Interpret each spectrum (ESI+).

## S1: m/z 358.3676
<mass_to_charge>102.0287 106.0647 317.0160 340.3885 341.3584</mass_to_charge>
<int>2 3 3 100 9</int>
Best ion formula, uncertain: C22H48NO2+. Much of the strong signal is not assigned to this ion. Retention 51.7 min. Collision energy 35.

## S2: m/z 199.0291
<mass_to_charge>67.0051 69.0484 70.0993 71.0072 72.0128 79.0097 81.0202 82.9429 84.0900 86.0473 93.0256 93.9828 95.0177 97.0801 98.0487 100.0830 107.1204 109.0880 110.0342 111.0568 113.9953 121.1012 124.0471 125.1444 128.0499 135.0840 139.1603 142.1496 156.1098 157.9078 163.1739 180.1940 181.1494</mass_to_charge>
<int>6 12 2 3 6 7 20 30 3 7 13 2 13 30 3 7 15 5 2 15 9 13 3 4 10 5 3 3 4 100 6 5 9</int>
No confident match or formula. Retention 51.8 min. Collision energy 35.

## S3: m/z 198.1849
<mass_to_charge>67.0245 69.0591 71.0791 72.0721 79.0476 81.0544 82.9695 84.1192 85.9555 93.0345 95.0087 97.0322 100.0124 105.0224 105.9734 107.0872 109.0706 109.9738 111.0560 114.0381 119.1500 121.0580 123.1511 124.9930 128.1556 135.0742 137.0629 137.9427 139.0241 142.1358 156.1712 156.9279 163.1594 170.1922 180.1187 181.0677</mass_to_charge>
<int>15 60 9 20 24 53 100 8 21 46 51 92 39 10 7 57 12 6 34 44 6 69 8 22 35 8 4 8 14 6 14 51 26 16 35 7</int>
Best ion formula, uncertain: C12H24NO+. Much of the strong signal is not assigned to this ion. Retention 52.0 min. Collision energy 35.

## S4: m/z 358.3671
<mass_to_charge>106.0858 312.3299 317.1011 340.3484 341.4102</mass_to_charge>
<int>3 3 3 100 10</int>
Best ion formula, uncertain: C22H48NO2+. Much of the strong signal is not assigned to this ion. Retention 52.2 min. Collision energy 35.

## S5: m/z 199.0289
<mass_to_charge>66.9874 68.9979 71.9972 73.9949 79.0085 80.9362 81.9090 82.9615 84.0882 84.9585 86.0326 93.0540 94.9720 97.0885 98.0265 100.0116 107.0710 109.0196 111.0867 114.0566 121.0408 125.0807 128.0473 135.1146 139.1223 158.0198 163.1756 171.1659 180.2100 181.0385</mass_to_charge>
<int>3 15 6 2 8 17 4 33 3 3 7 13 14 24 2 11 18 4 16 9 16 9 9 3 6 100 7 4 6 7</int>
By mass alone: 107.0710 C4H11O3+. Retention 52.2 min. Collision energy 35.

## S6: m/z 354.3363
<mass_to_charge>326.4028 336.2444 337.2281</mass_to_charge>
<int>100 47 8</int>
Best ion formula, uncertain: C22H44NO2+. Much of the strong signal is not assigned to this ion. Retention 52.2 min. Collision energy 35.

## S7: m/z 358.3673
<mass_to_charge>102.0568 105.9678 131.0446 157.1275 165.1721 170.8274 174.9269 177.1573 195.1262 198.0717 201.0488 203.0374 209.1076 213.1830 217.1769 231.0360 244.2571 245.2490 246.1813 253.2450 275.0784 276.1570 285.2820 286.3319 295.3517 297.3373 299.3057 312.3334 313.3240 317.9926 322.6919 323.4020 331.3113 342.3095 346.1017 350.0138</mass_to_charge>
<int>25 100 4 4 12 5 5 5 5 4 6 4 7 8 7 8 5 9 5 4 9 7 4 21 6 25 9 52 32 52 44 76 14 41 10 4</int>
Best ion formula, uncertain: C22H48NO2+. Much of the strong signal is not assigned to this ion. Retention 52.4 min. Collision energy 35.

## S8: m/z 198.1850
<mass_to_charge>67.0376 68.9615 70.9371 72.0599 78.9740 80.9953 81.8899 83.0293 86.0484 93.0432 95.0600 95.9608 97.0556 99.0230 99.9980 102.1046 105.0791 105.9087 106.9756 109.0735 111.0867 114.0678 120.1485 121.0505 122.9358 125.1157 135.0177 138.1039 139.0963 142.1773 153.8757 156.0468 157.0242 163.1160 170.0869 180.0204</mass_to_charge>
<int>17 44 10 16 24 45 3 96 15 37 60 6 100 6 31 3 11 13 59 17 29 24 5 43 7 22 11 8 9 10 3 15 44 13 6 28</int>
Best ion formula, uncertain: C12H24NO+. Much of the strong signal is not assigned to this ion. Retention 52.4 min. Collision energy 35.

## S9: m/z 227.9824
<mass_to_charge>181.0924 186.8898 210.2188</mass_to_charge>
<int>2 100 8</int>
Reads as inorganic or metal-containing ion. Retention 52.4 min. Collision energy 35.

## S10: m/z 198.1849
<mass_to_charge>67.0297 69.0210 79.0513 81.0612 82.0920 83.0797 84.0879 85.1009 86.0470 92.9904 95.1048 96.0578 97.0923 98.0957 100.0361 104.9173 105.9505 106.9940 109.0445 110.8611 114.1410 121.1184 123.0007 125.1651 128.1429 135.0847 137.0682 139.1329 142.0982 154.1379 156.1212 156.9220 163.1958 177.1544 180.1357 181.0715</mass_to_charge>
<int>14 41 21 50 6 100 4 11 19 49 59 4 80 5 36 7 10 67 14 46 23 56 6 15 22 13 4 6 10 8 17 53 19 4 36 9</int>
Best ion formula, uncertain: C12H24NO+. Much of the strong signal is not assigned to this ion. Retention 52.4 min. Collision energy 35.

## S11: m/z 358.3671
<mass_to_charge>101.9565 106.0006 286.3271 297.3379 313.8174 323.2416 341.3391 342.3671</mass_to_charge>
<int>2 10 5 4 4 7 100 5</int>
Best ion formula, uncertain: C22H48NO2+. Retention 52.4 min. Collision energy 35.

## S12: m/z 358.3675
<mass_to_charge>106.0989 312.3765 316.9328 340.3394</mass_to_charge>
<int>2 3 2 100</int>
Best ion formula, uncertain: C22H48NO2+. Much of the strong signal is not assigned to this ion. Retention 52.5 min. Collision energy 35.

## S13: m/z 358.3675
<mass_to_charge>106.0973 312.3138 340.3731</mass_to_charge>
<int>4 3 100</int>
Best ion formula, uncertain: C22H48NO2+. A better scan would help confirm this. Much of the strong signal is not assigned to this ion. Retention 52.6 min. Collision energy 35.

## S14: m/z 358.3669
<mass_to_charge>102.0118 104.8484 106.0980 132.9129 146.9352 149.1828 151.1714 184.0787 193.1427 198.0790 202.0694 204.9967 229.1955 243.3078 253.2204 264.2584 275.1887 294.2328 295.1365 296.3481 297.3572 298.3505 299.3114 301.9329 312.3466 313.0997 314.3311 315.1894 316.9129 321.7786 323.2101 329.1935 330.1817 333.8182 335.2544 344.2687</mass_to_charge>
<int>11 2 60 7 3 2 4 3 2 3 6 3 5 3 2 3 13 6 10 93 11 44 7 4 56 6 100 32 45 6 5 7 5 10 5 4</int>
Best ion formula, uncertain: C22H48NO2+. A better scan would help confirm this. Much of the strong signal is not assigned to this ion. Retention 52.6 min. Collision energy 35.

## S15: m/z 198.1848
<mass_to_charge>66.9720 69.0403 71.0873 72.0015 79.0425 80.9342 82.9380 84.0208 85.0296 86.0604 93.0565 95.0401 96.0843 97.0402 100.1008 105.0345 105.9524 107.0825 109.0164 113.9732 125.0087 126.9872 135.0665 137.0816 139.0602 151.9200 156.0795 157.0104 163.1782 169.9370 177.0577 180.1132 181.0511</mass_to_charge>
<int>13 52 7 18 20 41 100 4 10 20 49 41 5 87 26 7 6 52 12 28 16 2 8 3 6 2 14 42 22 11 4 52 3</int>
By mass alone: 86.0604 C4H8NO+. Retention 52.8 min. Collision energy 35.

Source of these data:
Instrument: LTQ-FT (Thermo Fisher Scientific)
Run details: blank or medium control
Dataset: LC-MS analysis of parsley
Accession: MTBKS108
